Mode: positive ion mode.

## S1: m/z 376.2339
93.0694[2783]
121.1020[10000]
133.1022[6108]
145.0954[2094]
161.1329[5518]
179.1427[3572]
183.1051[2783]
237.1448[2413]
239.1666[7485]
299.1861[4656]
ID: Ion formula C18H34NO7+; adduct and structure open. A better scan would help confirm this. (p = 0.94). tR 191 s.
Peak assignments: 93.0694 C7H9+ | 121.1020 C9H13+ | 161.1329 C12H17+ | 179.1427 C12H19O+ | 183.1051 C13H13N+• | 239.1666 C17H21N+• | 299.1861 C16H27O5+ loss of C2H7NO2

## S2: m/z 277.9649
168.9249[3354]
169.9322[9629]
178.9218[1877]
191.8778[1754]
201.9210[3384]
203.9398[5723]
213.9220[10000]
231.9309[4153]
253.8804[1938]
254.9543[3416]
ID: Reads as inorganic or metal-containing ion. (p = 0.80). tR 655 s.

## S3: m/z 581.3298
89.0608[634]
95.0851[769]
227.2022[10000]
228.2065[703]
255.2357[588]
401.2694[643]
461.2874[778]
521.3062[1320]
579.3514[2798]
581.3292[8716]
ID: Best ion formula, uncertain: C26H54NaO10S+. This spectrum alone may not be enough to confirm it. tR 296 s.

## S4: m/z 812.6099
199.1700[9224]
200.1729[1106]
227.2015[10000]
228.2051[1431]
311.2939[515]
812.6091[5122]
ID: Likely CCCCCCCCCCCC(=O)OCCOCCOCCOCCOCCOCCOCCOCCOCCOCCOC(=O)CCCCCCCCC or a close isomer (C42H82O13, [M+NH4]+). (p = 0.76). tR 407 s.
Peak assignments: 199.1700 C12H23O2+ | 227.2015 C14H27O2+ | 311.2939 C20H39O2+ | 812.6091 precursor
Ranked candidates for C42H82O13 [M+NH4]+: CCCCCCCCCCCC(=O)OCCOCCOCCOCCOCCOCCOCCOCCOCCOCCOC(=O)CCCCCCCCC: 0.76 | none of these: 0.24

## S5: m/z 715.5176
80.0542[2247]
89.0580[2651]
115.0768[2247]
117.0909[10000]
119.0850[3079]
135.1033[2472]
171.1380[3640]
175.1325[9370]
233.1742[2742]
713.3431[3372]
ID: Best ion formula, uncertain: C36H75O13+. tR 216 s.

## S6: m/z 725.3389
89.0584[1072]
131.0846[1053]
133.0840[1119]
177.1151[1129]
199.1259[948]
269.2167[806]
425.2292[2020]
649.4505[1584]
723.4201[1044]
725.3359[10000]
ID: Low-mass fragments fit 131.0846 C10H11+. tR 225 s.

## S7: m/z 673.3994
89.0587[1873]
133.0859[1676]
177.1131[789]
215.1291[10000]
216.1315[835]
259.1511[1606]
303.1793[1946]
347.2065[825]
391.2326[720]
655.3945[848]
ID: Ion C31H61O15+, likely [M+H]+ of C31H60O15; structure open. tR 172 s.

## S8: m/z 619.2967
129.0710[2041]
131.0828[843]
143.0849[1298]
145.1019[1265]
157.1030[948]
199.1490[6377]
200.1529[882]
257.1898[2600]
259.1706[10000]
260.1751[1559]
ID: Low-mass fragments fit 145.1019 C11H13+, 143.0849 C11H11+. tR 212 s.

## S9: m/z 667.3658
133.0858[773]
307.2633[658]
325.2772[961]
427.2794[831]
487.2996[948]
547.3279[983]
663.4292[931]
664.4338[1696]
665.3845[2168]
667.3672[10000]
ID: Mass differences fit C6H12O6 to 487.2996. tR 295 s.

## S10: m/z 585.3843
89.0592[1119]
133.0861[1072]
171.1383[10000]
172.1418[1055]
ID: [M+H]+ of C28H56O12; best candidate, uncertain: CCCCCCCC(=O)OCCOCCOCCOCCOCCOCCOCCOCCOCCOCCO. (p = 0.55). tR 204 s.
Peak assignments: 89.0592 C4H9O2+ | 133.0861 C6H13O3+ | 171.1383 C10H19O2+
Ranked candidates for C28H56O12 [M+H]+: CCCCCCCC(=O)OCCOCCOCCOCCOCCOCCOCCOCCOCCOCCO: 0.55 | CCCCC(CC)C(=O)OCCOCCOCCOCCOCCOCCOCCOCCOCCOCCO: 0.11 | none of these: 0.34

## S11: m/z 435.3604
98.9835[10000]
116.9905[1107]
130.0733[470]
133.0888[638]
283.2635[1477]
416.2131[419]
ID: [M+H]+ of C24H51O4P; best candidate, uncertain: Tris(2-ethylhexyl)phosphate, CCCCC(CC)COP(=O)(OCC(CC)CCCC)OCC(CC)CCCC. Likely class: Organic phosphoric acids and derivatives. (p = 0.61). tR 723 s.
Peak assignments: 98.9835 H4O4P+
Ranked candidates for C24H51O4P [M+H]+: Tris(2-ethylhexyl)phosphate, CCCCC(CC)COP(=O)(OCC(CC)CCCC)OCC(CC)CCCC: 0.61 | didodecyl hydrogen phosphate, CCCCCCCCCCCCOP(=O)(O)OCCCCCCCCCCCC: 0.03 | trioctyl phosphate, CCCCCCCCOP(=O)(OCCCCCCCC)OCCCCCCCC: 0.03 | none of these: 0.33

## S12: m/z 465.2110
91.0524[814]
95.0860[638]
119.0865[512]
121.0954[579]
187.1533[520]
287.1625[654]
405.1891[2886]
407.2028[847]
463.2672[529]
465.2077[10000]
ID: Best ion formula, uncertain: C22H34NaO9+. A better scan would help confirm this. tR 194 s.

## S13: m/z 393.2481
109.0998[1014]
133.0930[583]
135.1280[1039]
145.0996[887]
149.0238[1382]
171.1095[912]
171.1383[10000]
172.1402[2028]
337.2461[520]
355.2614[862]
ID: Best ion formula, uncertain: C19H37O8+. (p = 0.79). tR 226 s.
Peak assignments: 149.0238 C8H5O3+ | 171.1383 C10H19O2+

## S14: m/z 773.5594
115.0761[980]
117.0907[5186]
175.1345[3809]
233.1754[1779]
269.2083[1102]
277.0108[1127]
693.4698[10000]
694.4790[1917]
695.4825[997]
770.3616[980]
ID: Best ion formula, uncertain: C39H81O14+. A better scan would help confirm this. Much of the strong signal is not assigned to this ion. tR 226 s.

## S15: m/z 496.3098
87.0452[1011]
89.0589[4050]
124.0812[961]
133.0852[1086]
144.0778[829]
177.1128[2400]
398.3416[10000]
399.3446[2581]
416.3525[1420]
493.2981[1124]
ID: Ion C27H46NO5S+, likely [M+H]+ of C27H45NO5S; structure open. (p = 0.82). tR 164 s.
Peak assignments: 398.3416 C27H44NO+ loss of H2O4S | 416.3525 C27H46NO2+ loss of SO3
Ranked candidates for C27H45NO5S [M+H]+: CC(C)CCCC(C)C1CCC2C3CC(=NO)C4=CC(OS(=O)(=O)O)CCC4(C)C3CCC12C: 0.38 | none of these: 0.62

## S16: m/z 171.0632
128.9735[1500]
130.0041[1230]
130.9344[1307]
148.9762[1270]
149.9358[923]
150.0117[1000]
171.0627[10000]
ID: Best ion formula, uncertain: C6H12NaO4+. Another ion of the same compound would help confirm this. tR 679 s.

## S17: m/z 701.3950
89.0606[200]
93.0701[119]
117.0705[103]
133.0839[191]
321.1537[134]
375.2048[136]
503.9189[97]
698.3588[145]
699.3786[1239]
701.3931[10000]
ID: Best ion formula, uncertain: C30H62NaO16+. Another ion of the same compound would help confirm this. tR 152 s.

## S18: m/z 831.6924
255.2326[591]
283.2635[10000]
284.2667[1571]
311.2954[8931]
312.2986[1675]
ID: Best ion formula, uncertain: C48H95O10+. Another ion of the same compound would help confirm this. (p = 0.60). tR 500 s.
Peak assignments: 255.2326 C16H31O2+ | 283.2635 C18H35O2+ | 311.2954 C20H39O2+

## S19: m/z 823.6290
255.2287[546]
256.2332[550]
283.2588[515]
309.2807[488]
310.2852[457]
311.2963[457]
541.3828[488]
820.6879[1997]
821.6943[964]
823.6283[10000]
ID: Unknown. tR 550 s.

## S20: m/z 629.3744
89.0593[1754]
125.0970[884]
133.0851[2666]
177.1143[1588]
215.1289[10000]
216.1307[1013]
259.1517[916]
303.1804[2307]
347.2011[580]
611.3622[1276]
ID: Best ion formula, uncertain: C29H57O14+. A better scan would help confirm this. tR 172 s.

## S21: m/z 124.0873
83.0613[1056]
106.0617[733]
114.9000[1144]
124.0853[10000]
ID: Ion formula C6H10N3+; adduct and structure open. A better scan would help confirm this. tR 738 s.

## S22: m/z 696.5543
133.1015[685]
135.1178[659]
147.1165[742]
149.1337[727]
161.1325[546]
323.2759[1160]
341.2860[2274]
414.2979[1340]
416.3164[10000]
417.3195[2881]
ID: Likely CCCCCC=CCC=CCCCCCCCC(=O)OC1CCC2(C)C(CCC3C2CCC2(C)C(C(C)CCC(=O)NCC(=O)O)CCC32)C1 or a close isomer (C44H73NO5, [M+H]+). Likely class: Steroids and steroid derivatives. (p = 0.72). tR 530 s.
Peak assignments: 133.1015 C10H13+ | 147.1165 C11H15+ | 161.1325 C12H17+ | 414.2979 C26H40NO3+ | 416.3164 C26H42NO3+
Ranked candidates for C44H73NO5 [M+H]+: CCCCCC=CCC=CCCCCCCCC(=O)OC1CCC2(C)C(CCC3C2CCC2(C)C(C(C)CCC(=O)NCC(=O)O)CCC32)C1: 0.72 | none of these: 0.28

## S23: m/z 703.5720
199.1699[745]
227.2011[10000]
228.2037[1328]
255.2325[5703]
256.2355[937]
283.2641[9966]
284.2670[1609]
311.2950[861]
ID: Likely CCCCCCCCCCCCCCCC(=O)OCCOCCOCCOCCOCCOCCOC(=O)CCCCCCCCCCC or a close isomer (C40H78O9, [M+H]+). (p = 0.72). tR 528 s.
Peak assignments: 199.1699 C12H23O2+ | 227.2011 C14H27O2+ | 255.2325 C16H31O2+ | 283.2641 C18H35O2+ | 311.2950 C20H39O2+

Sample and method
Sample origin: Homo sapiens
Acquired on: maXis
Preparation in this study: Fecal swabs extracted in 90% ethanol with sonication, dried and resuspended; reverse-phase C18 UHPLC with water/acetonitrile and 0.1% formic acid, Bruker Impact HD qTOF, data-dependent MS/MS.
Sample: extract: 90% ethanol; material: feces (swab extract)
Data set: AMG 500 09202016
Accession: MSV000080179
